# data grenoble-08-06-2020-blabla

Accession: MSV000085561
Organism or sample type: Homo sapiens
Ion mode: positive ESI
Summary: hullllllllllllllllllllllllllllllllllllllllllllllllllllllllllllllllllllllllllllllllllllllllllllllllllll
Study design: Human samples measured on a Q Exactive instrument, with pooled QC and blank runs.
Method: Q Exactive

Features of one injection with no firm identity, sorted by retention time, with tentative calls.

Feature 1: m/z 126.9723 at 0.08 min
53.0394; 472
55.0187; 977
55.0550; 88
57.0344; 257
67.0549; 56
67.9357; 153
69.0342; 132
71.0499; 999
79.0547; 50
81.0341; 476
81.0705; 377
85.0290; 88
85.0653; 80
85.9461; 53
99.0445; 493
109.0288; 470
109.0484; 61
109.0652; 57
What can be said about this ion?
Unassigned.

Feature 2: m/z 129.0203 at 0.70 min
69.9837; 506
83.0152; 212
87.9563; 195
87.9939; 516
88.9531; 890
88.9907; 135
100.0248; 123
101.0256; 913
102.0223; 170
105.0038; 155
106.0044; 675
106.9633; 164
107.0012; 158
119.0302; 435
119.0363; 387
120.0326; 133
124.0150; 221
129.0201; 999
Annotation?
Neutral losses: CO to 101.0256, CH2O2 to 83.0152.

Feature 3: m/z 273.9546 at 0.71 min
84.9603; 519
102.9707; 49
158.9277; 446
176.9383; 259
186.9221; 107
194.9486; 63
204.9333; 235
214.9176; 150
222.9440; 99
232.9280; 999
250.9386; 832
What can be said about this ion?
Likely inorganic or metal-containing ion.

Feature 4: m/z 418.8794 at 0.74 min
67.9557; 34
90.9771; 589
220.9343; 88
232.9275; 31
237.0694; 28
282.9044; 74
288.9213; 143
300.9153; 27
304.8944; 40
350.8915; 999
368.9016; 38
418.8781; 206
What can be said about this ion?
Likely inorganic or metal-containing ion.

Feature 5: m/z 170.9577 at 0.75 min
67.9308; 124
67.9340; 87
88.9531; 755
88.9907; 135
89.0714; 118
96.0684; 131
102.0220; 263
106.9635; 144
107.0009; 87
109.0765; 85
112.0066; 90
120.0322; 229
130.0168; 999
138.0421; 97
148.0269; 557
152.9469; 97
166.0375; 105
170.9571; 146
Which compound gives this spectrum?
No confident match or formula.

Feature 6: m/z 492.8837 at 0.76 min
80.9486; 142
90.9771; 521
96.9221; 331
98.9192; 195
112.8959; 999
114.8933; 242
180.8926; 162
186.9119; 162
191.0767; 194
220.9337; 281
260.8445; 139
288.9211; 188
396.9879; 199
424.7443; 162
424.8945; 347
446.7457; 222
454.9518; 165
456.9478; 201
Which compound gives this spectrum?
Likely inorganic or metal-containing ion.

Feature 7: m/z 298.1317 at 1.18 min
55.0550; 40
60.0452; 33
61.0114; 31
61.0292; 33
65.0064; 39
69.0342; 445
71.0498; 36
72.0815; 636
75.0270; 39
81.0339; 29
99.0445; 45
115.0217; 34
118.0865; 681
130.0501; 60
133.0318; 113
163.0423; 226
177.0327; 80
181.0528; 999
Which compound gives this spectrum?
Tentative formulas, best first: C14H21ClN3O2+ 0.16. Low-mass fragments fit 118.0865 C5H12NO2+, 72.0815 C4H10N+, 69.0342 C4H5O+.

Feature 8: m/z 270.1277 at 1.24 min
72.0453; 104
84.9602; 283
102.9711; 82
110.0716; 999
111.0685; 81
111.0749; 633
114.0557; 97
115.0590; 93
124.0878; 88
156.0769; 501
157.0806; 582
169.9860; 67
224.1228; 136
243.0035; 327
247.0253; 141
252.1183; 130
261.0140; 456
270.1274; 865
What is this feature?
Ion formula C11H17N4O4+; adduct and structure open. What was isolated is the M+1 isotope of that ion.

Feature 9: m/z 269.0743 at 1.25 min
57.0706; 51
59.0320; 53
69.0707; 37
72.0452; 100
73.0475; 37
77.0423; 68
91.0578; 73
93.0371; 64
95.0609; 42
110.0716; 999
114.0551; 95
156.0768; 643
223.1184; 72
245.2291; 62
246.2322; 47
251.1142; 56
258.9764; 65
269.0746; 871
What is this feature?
Tentative composition C9H14N2NaO6+. Another ion of the same compound would help confirm this.

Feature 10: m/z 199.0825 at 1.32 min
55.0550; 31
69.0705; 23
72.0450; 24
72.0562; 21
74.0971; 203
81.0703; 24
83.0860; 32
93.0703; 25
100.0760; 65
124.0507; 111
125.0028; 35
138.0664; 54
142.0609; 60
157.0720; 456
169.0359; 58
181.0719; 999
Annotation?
Tentatively 5-Acetylamino-6-amino-3-methyluracil, CC(=O)Nc1c(N)[nH]c(=O)n(C)c1=O (C7H10N4O3, [M+H]+).
Peak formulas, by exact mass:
m/z 181.0719 C7H9N4O2+ (loss of H2O)
m/z 169.0359 C5H5N4O3+ (loss of C2H6)
m/z 157.0720 C5H9N4O2+ (loss of C2H2O)
m/z 142.0609 C5H8N3O2+ (loss of C2H3NO)
m/z 138.0664 C6H8N3O+ (loss of CH3NO2)
m/z 124.0507 C5H6N3O+ (loss of C2H5NO2)
m/z 100.0760 C5H10NO+ (loss of C2HN3O2)
Possible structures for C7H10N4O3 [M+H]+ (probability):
5-Acetylamino-6-amino-3-methyluracil, CC(=O)Nc1c(N)[nH]c(=O)n(C)c1=O: 57%
6-amino-5[N-methylformylamino]-1-methyluracil, CC(=O)Nc1c(O)nc(=O)n(C)c1N: 6%
2-hydroxy-1,7-dimethyl-3,9-dihydro-2H-purine-6,8-dione, CN1C(=O)c2c([nH]c(=O)n2C)NC1O: 5%
other: 32%

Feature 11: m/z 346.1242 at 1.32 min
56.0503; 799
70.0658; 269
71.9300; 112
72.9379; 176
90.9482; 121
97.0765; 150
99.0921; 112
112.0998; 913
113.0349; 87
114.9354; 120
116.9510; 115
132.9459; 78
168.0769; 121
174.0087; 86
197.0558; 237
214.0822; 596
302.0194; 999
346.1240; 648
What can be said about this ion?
Tentative composition C13H20N3O8+.
Peak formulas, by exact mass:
m/z 346.1240 C13H20N3O8+ (precursor)
m/z 214.0822 C8H12N3O4+
m/z 197.0558 C8H9N2O4+
m/z 168.0769 C7H10N3O2+
m/z 113.0349 C4H5N2O2+
m/z 99.0921 C5H11N2+
m/z 97.0765 C5H9N2+
m/z 70.0658 C4H8N+
m/z 56.0503 C3H6N+

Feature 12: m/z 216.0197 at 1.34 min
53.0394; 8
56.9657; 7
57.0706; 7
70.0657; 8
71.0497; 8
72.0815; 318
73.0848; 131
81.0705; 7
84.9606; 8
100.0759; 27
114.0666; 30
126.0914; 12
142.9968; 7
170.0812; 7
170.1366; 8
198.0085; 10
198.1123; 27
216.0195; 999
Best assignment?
Unassigned.

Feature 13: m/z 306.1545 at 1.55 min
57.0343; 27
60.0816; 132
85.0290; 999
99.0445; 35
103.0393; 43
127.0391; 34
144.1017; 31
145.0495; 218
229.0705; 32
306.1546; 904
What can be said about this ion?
Likely the lipid CAR 6:1;O3 (C13H23NO7, [M+H]+).
Peak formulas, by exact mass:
m/z 306.1546 C13H24NO7+ (precursor)
m/z 145.0495 C6H9O4+
m/z 103.0393 C4H7O3+
m/z 85.0290 C4H5O2+
m/z 60.0816 C3H10N+

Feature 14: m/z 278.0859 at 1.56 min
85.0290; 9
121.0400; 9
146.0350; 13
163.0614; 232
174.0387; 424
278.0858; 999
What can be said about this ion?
Tentatively ganciclovir, Nc1nc2c(ncn2COC(CO)CO)c(=O)[nH]1 (C9H13N5O4, [M+Na]+). Class: Imidazopyrimidines.
Peak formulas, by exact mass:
m/z 278.0858 C9H13N5NaO4+ (precursor)
m/z 174.0387 C5H5N5NaO+
m/z 163.0614 C7H7N4O+
Possible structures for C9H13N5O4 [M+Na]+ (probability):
ganciclovir, Nc1nc2c(ncn2COC(CO)CO)c(=O)[nH]1: 62%
2-amino-9-(2,3-dihydroxypropoxymethyl)-1H-purin-6-one, Nc1nc2c(ncn2COCC(O)CO)c(=O)[nH]1: 7%
other: 31%

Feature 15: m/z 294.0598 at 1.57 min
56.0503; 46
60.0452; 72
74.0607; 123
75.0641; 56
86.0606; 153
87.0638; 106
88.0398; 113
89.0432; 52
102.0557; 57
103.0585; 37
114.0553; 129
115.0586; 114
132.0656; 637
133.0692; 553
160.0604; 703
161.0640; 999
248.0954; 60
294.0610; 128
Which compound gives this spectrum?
Low-mass fragments fit 132.0656 C5H10NO3+, 114.0553 C5H8NO2+, 102.0557 C4H8NO2+, 88.0398 C3H6NO2+, 86.0606 C4H8NO+, 74.0607 C3H8NO+.
